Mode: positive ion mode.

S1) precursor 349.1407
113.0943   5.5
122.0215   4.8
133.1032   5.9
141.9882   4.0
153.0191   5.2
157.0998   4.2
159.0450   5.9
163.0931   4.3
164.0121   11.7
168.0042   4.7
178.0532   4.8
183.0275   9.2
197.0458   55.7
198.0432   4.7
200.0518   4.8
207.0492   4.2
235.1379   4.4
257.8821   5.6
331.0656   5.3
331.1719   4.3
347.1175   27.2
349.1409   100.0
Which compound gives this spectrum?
Composition C20H22NaO4+; not identified further. This ion alone may not settle the call. tR 278 s.

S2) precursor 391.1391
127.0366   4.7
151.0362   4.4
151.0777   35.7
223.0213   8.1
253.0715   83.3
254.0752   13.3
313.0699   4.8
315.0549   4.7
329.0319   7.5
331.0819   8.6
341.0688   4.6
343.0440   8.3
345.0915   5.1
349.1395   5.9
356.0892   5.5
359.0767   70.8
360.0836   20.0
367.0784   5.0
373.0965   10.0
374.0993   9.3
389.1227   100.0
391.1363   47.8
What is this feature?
C20H23O8+; most likely C20H22O8 as [M+H]+. No structure assigned. tR 302 s.

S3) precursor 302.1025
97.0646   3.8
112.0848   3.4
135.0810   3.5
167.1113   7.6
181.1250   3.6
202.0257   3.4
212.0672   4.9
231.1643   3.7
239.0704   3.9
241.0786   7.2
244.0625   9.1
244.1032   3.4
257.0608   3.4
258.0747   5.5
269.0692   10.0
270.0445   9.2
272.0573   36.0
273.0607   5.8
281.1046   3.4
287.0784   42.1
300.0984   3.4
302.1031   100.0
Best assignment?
C16H16NO5+; most likely C16H15NO5 as [M+H]+. No structure assigned. tR 298 s.

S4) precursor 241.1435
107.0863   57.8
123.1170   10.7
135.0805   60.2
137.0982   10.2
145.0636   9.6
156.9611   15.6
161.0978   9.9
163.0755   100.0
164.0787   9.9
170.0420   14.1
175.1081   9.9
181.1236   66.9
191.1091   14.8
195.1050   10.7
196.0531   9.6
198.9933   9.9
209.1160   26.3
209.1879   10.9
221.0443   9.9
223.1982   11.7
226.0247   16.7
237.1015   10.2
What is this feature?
Ion formula probably C13H21O4+. Estimated probability 0.84. tR 343 s.
Peak formulas, by exact mass: 163.0755 = C10H11O2+ | 135.0805 = C9H11O+ | 123.1170 = C9H15+ | 107.0863 = C8H11+
Chance of each structure for C13H20O4 [M+H]+: Phomopsiketone D, CCCC1CC2=C(C(O)CCC2=O)C(OC)O1: 29% | CCOC(=O)C1=C2OCC(OC)C2C(C)CC1: 15% | CCOC(=O)C1=C2OCC(OC)C2CCCC1: 5% | not listed: 51%

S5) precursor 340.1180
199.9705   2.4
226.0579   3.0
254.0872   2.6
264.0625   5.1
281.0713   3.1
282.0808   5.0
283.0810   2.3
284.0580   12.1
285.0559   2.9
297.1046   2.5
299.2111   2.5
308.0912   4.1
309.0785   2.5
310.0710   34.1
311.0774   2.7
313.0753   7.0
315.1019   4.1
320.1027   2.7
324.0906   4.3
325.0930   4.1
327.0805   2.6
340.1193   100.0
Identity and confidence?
Ion formula probably C19H18NO5+. tR 353 s.

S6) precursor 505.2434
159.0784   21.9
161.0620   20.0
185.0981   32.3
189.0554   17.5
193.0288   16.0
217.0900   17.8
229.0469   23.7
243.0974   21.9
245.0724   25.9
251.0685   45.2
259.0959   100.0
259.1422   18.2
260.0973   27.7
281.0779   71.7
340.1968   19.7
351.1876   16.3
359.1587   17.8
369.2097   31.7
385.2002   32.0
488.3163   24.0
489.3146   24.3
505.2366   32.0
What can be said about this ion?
Composition C27H37O9+; not identified further. A better scan would help confirm this. Much of the strong signal is not assigned to this ion. tR 303 s.

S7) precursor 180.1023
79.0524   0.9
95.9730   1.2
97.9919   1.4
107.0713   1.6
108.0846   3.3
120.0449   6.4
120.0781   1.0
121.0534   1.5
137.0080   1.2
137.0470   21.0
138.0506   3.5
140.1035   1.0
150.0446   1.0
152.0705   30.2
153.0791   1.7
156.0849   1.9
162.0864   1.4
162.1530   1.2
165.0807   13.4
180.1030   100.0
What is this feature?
[M+H]+ of C10H13NO2; best candidate, uncertain: ethyl 4-(methylamino)benzoate, CCOC(=O)c1ccc(NC)cc1. A better scan would help confirm this. Estimated probability 0.56. tR 262 s.
Peak formulas, by exact mass: 180.1030 = C10H14NO2+ (precursor) | 152.0705 = C8H10NO2+ | 137.0470 = C7H7NO2+• | 120.0449 = C7H6NO+
Chance of each structure for C10H13NO2 [M+H]+: ethyl 4-(methylamino)benzoate, CCOC(=O)c1ccc(NC)cc1: 56% | not listed: 44%

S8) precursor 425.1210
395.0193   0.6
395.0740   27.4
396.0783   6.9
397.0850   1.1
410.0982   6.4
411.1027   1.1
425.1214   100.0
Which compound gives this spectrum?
[M+Na]+ of C21H22O8, probably Nobiletin, COc1ccc(-c2cc(=O)c3c(OC)c(OC)c(OC)c(OC)c3o2)cc1OC. Class: Flavonoids. Estimated probability 0.72. tR 312 s.
Peak formulas, by exact mass: 425.1214 = C21H22NaO8+ (precursor) | 410.0982 = C20H19NaO8+• | 395.0740 = C19H16NaO8+
Chance of each structure for C21H22O8 [M+Na]+: Nobiletin, COc1ccc(-c2cc(=O)c3c(OC)c(OC)c(OC)c(OC)c3o2)cc1OC: 72% | not listed: 28%

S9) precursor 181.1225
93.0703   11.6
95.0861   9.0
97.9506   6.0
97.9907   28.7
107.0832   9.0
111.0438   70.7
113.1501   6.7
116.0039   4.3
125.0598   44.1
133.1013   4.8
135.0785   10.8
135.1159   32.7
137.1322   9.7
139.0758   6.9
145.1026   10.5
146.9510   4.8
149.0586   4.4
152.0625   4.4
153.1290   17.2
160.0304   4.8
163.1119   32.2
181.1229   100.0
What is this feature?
C11H17O2+; most likely C11H16O2 as [M+H]+. No structure assigned. A better scan would help confirm this. Estimated probability 0.70. tR 269 s.
Peak formulas, by exact mass: 181.1229 = C11H17O2+ (precursor) | 163.1119 = C11H15O+ | 139.0758 = C8H11O2+ | 137.1322 = C10H17+ | 133.1013 = C10H13+ | 125.0598 = C7H9O2+ | 111.0438 = C6H7O2+ | 95.0861 = C7H11+ | 93.0703 = C7H9+
Chance of each structure: Dihydroactinidiolide, CC1(C)CCCC2(C)OC(=O)C=C12 as [M+H]+: 23% | 3-hexylidene-4-hydroxy-5-methyloxolan-2-one, CCCCCC=C1C(=O)OC(C)C1O as [M+H-H2O]+: 16% | CC(C)C1CC(=O)C2=C1CCCO2 as [M+H]+: 7% | not listed: 54%

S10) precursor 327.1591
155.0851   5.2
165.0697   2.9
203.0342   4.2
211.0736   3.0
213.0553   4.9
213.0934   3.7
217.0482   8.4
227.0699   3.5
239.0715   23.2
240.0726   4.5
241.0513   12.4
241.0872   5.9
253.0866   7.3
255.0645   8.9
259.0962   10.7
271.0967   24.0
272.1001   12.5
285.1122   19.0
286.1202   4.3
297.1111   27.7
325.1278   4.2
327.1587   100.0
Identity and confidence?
C20H23O4+; most likely C20H22O4 as [M+H]+. No structure assigned. tR 289 s.

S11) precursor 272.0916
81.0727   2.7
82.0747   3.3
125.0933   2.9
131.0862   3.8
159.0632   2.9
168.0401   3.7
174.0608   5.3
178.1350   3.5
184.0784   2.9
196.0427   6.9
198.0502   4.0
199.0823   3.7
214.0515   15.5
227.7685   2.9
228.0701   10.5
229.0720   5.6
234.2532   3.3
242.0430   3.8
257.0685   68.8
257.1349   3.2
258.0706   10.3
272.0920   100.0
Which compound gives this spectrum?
C15H14NO4+; most likely C15H13NO4 as [M+H]+. No structure assigned. A better scan would help confirm this. Estimated probability 0.76. tR 261 s.
Peak formulas, by exact mass: 272.0920 = C15H14NO4+ (precursor) | 257.0685 = C14H11NO4+• | 131.0862 = C10H11+

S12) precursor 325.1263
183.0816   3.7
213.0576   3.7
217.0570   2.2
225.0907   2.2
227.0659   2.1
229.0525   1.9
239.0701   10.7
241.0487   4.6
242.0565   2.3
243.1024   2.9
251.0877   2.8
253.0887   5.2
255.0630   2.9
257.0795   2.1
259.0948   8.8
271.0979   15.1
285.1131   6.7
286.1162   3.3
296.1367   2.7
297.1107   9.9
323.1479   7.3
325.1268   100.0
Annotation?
Likely metal adduct ion. Estimated probability 0.62. tR 284 s.

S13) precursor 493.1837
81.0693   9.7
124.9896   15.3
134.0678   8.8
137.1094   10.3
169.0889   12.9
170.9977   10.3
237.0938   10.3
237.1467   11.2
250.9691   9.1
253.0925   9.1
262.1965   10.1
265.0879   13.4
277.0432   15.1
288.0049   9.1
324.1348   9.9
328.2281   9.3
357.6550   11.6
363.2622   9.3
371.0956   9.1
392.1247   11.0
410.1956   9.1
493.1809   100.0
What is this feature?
Ion formula probably C26H30NaO8+. A better scan would help confirm this. tR 290 s.

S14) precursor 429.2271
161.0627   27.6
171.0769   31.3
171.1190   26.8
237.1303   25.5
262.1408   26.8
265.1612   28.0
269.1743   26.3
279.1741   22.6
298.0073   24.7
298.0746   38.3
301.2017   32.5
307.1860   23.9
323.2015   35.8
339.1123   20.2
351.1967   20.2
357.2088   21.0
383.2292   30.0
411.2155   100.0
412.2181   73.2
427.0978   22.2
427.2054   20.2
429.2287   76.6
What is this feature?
Ion formula probably C25H33O6+. Much of the strong signal is not assigned to this ion. tR 279 s.

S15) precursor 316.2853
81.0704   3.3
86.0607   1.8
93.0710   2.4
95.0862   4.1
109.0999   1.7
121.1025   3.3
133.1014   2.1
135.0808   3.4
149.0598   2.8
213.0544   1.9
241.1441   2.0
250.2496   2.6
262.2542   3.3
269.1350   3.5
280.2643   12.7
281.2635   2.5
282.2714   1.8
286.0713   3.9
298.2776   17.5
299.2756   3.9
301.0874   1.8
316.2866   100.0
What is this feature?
Ion formula probably C18H38NO3+. tR 355 s.

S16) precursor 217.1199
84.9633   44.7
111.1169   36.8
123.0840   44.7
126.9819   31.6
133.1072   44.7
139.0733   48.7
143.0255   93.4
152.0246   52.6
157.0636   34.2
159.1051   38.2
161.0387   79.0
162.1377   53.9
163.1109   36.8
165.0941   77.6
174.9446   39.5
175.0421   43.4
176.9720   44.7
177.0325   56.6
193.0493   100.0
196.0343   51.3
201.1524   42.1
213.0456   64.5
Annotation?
Losses from the precursor: C6H6 to 139.0733. Small ions: 111.1169 C8H15+. tR 258 s.

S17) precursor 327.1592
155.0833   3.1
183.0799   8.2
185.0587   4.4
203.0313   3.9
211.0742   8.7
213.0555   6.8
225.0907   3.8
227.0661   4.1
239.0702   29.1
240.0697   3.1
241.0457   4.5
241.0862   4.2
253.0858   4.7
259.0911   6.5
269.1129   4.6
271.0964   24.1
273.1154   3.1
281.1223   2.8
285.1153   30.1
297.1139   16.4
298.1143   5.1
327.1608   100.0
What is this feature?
Composition C20H23O4+; not identified further. A better scan would help confirm this. tR 250 s.

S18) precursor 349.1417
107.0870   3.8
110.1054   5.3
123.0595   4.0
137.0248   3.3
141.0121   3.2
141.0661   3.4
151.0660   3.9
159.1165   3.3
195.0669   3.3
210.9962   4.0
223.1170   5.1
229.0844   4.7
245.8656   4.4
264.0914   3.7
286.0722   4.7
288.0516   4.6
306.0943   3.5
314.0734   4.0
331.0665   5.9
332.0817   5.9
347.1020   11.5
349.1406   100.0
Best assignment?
Small ions: 159.1165 C12H15+, 141.0661 C6H9N2O2+. tR 310 s.

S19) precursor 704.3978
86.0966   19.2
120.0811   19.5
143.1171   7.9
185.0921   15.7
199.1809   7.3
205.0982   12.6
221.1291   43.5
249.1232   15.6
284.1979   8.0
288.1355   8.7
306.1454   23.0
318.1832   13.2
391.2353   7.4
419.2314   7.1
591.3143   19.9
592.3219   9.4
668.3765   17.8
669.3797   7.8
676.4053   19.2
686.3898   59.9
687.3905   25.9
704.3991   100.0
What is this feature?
C34H54N7O9+; most likely C34H53N7O9 as [M+H]+. No structure assigned. Estimated probability 0.87. tR 266 s.
Peak formulas, by exact mass: 704.3991 = C34H54N7O9+ (precursor) | 686.3898 = C34H52N7O8+ | 676.4053 = C33H54N7O8+ | 668.3765 = C34H50N7O7+ | 591.3143 = C28H43N6O8+ | 391.2353 = C20H31N4O4+ | 284.1979 = C14H26N3O3+ | 249.1232 = C13H17N2O3+ | 221.1291 = C12H17N2O2+ | 205.0982 = C11H13N2O2+ | 199.1809 = C11H23N2O+ | 185.0921 = C8H13N2O3+ | 143.1171 = C7H15N2O+ | 120.0811 = C8H10N+ | 86.0966 = C5H12N+

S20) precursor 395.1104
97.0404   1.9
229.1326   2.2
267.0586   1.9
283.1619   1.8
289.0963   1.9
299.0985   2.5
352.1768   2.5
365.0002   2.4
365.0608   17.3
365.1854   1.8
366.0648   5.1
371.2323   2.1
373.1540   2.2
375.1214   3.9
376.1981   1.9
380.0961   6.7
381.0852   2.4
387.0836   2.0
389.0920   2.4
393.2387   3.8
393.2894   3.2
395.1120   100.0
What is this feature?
Ion formula probably C20H20NaO7+. tR 342 s.

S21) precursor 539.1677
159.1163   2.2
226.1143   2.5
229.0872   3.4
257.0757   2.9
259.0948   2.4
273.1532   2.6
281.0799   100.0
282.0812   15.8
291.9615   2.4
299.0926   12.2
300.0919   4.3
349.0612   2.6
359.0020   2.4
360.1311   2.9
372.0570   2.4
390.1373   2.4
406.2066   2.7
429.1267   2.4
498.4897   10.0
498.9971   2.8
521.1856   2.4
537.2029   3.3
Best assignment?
Composition C30H28NaO8+; not identified further. A better scan would help confirm this. tR 308 s.

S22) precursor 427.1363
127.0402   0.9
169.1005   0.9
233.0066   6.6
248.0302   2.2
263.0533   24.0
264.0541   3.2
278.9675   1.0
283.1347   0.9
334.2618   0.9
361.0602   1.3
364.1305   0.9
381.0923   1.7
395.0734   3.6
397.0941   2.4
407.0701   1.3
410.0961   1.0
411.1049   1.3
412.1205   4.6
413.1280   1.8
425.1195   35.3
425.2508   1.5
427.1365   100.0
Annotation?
C21H24NaO8+; most likely C21H24O8 as [M+Na]+. No structure assigned. tR 305 s.

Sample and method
Organism: Citrus sinensis
MS platform: maXis 4G
Preparation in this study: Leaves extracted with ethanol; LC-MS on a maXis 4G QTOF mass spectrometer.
Material: leaf
Extract: ethanol
Method: maXis 4G LC-MS
Title: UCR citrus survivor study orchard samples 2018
